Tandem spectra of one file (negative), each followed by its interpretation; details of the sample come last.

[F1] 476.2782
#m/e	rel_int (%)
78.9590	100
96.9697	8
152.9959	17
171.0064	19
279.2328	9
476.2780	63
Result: Likely GP-NAE 18:2, CCCCCC=CCC=CCCCCCCCC(=O)NCCOP(=O)(O)OCC(O)CO or a close isomer (C23H44NO7P, [M-H]-). CE 27.5.
Fragment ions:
  78.9590 O3P-
  96.9697 H2O4P-
  152.9959 C3H6O5P-
  171.0064 C3H8O6P-
  279.2328 C18H31O2-
  476.2780 C23H43NO7P- (precursor)
Ranked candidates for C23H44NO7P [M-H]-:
  GP-NAE 18:2, CCCCCC=CCC=CCCCCCCCC(=O)NCCOP(=O)(O)OCC(O)CO, p=78%
  other, p=22%

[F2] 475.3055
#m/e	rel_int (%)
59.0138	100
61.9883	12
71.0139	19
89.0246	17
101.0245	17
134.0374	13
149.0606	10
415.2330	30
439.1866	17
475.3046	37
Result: By mass alone: 101.0245 C4H5O3-, 89.0246 C3H5O3-, 71.0139 C3H3O2-, 59.0138 C2H3O2-. CE 27.5.

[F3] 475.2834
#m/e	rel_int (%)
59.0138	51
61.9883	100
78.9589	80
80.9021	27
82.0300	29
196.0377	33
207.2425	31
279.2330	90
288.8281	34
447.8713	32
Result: Ion formula probably C24H44O7P-. CE 27.5.

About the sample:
Organism listed for the study: Sagittaria trifolia
Acquired on: Q Exactive
Title: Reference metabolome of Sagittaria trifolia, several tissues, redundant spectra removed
